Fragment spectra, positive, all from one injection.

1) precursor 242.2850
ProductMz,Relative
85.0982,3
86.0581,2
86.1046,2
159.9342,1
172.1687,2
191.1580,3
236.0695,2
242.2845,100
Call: Best ion formula, uncertain: C16H36N+. RT = 6.4 min

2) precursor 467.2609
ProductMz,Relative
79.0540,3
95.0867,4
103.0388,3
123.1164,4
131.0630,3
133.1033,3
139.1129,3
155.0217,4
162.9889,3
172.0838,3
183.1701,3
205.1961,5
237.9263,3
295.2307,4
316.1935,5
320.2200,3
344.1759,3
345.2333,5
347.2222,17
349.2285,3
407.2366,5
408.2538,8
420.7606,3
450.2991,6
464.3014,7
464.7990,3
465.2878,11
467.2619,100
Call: Best ion formula, uncertain: C23H40NaO8+. A better scan would help confirm this. RT = 6.4 min

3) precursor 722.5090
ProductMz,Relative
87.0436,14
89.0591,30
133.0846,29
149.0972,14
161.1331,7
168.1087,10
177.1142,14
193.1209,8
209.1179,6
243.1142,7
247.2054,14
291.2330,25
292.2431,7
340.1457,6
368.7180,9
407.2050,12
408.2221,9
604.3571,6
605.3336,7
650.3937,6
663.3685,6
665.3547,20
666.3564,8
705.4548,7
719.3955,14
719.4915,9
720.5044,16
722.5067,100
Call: Best ion formula, uncertain: C37H72NO12+. A better scan would help confirm this. RT = 6.4 min

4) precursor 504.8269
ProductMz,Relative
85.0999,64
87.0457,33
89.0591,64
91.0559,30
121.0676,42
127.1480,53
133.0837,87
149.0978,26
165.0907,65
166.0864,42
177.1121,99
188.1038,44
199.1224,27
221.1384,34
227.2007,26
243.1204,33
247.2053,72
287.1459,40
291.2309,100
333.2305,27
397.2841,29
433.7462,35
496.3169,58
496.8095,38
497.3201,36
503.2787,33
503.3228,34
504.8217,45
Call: Small ions: 166.0864 C9H12NO2+, 127.1480 C9H19+, 89.0591 C4H9O2+. Often a marker: 89.0591 (polyethylene glycol unit); isomers are possible. RT = 6.4 min

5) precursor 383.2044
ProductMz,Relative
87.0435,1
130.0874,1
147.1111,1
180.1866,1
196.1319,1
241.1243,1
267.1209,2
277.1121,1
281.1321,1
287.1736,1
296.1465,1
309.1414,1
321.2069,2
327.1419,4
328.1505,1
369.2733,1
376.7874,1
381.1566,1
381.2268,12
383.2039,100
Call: Best ion formula, uncertain: C18H32NaO7+. A better scan would help confirm this. RT = 6.4 min

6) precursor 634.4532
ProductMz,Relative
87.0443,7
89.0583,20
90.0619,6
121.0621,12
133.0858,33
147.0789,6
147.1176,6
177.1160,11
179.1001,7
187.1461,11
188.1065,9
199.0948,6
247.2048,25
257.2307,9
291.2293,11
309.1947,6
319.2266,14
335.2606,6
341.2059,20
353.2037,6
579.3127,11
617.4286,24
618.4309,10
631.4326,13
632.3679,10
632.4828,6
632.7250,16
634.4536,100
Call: Best ion formula, uncertain: C33H64NO10+. RT = 6.5 min

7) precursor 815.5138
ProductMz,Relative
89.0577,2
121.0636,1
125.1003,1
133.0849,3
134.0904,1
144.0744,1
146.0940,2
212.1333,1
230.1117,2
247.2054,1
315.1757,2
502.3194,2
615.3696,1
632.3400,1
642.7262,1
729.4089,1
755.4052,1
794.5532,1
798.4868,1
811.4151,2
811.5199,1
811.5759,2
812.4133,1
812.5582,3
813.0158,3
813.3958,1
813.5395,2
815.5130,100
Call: Best ion formula, uncertain: C41H76NaO14+. Another ion of the same compound would help confirm this. RT = 6.4 min

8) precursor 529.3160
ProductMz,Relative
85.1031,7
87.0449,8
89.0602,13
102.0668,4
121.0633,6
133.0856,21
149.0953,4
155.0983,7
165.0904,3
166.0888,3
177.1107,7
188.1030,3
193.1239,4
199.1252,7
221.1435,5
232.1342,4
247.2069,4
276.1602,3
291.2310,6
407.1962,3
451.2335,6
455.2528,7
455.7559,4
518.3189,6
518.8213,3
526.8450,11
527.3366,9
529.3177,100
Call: Small ions: 133.0856 C6H13O3+, 89.0602 C4H9O2+. Often a marker: 133.0856 (polyethylene glycol unit), 89.0602 (polyethylene glycol unit); isomers are possible. RT = 6.4 min

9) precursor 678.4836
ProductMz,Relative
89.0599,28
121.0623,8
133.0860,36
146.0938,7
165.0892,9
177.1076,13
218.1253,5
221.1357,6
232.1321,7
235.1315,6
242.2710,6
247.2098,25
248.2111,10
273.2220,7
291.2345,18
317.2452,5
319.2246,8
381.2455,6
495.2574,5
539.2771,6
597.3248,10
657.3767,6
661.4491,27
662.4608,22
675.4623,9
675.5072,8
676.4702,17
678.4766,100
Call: Small ions: 133.0860 C6H13O3+, 89.0599 C4H9O2+. Often a marker: 133.0860 (polyethylene glycol unit), 89.0599 (polyethylene glycol unit); isomers are possible. RT = 6.4 min

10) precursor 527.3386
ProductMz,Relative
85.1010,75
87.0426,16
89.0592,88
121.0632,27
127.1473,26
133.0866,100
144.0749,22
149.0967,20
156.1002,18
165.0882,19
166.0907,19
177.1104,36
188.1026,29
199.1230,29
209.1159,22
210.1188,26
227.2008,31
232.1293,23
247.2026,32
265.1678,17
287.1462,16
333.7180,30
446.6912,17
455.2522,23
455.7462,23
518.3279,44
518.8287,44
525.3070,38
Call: Small ions: 89.0592 C4H9O2+, 85.1010 C6H13+. Often a marker: 89.0592 (polyethylene glycol unit); isomers are possible. RT = 6.4 min

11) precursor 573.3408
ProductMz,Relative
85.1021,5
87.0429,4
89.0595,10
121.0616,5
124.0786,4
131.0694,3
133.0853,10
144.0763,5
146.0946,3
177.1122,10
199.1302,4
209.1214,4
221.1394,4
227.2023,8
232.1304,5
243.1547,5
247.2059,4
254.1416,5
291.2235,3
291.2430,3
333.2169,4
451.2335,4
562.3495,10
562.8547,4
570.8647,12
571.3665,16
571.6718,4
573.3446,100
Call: Small ions: 144.0763 C5H10N3O2+, 89.0595 C4H9O2+. Often a marker: 89.0595 (polyethylene glycol unit); isomers are possible. RT = 6.4 min

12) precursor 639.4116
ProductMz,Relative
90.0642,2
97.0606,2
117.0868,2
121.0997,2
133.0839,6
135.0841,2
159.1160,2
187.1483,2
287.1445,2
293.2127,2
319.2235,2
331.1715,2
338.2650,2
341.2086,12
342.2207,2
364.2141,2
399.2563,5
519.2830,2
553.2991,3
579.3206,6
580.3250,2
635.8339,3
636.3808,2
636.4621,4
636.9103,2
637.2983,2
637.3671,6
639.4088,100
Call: Best ion formula, uncertain: C35H59O10+. A better scan would help confirm this. RT = 6.5 min

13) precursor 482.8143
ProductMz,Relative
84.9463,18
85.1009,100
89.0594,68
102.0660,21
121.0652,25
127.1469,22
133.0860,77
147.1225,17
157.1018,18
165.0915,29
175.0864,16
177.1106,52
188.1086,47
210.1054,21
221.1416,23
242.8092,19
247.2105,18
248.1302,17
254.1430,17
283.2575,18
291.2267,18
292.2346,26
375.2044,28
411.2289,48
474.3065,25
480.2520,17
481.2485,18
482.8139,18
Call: Small ions: 165.0915 C10H13O2+, 133.0860 C6H13O3+, 121.0652 C8H9O+, 102.0660 C3H8N3O+, 89.0594 C4H9O2+, 85.1009 C6H13+. Often a marker: 133.0860 (polyethylene glycol unit), 89.0594 (polyethylene glycol unit); isomers are possible. RT = 6.4 min

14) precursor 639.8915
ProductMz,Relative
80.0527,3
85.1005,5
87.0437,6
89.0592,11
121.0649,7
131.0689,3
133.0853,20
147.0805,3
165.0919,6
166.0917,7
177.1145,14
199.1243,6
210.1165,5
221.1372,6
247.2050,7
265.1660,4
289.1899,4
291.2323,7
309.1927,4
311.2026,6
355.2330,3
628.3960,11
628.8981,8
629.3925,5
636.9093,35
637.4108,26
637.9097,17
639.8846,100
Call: Small ions: 121.0649 C8H9O+, 89.0592 C4H9O2+, 87.0437 C4H7O2+, 85.1005 C6H13+. Often a marker: 89.0592 (polyethylene glycol unit); isomers are possible. RT = 6.3 min

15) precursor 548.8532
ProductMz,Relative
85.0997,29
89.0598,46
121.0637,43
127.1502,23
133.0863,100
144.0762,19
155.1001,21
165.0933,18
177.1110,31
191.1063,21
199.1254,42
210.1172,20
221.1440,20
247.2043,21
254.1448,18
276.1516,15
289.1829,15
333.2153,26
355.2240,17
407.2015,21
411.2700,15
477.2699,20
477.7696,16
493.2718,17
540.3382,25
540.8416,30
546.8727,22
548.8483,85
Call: Small ions: 144.0762 C5H10N3O2+, 133.0863 C6H13O3+, 89.0598 C4H9O2+. Often a marker: 133.0863 (polyethylene glycol unit), 89.0598 (polyethylene glycol unit); isomers are possible. RT = 6.4 min

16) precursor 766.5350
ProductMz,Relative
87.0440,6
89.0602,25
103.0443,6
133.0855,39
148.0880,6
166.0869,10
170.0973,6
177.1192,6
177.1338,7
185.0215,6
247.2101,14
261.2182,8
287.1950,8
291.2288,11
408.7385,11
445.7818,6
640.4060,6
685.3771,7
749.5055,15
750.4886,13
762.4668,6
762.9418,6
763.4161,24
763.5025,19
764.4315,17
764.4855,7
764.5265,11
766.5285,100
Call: Best ion formula, uncertain: C39H76NO13+. A better scan would help confirm this. RT = 6.4 min

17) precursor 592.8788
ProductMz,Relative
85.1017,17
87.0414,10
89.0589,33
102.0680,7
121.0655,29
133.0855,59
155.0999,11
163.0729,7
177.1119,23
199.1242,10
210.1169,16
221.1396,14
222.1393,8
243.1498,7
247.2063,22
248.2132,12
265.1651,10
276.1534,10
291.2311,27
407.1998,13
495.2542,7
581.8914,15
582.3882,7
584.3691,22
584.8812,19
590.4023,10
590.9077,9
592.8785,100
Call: Small ions: 85.1017 C6H13+. RT = 6.4 min

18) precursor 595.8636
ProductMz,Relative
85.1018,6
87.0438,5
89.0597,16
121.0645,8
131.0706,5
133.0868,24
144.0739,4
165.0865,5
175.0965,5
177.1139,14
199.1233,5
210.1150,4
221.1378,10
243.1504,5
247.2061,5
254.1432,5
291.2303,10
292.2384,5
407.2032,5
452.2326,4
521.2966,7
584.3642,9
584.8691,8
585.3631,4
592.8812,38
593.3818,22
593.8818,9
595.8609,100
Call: Small ions: 131.0706 C6H11O3+, 121.0645 C8H9O+, 89.0597 C4H9O2+, 87.0438 C4H7O2+, 85.1018 C6H13+. Often a marker: 89.0597 (polyethylene glycol unit); isomers are possible. RT = 6.3 min

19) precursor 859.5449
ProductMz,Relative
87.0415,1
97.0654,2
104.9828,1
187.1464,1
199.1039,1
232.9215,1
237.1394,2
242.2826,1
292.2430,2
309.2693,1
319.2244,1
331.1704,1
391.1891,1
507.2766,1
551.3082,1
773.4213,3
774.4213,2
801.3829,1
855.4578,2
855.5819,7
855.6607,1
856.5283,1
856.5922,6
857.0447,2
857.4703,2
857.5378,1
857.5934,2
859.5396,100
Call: Small ions: 97.0654 C6H9O+. RT = 6.4 min

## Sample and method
Organism or sample type: Homo sapiens
Acquired on: maXis impact HD
Study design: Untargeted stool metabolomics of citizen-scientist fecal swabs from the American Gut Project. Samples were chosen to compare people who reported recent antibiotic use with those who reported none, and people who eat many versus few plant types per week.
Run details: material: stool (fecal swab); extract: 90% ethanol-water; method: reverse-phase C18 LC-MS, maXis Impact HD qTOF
Dataset: American Gut Phase 1 - Metabolomics
Keywords: human, stool, fecal, metabolome
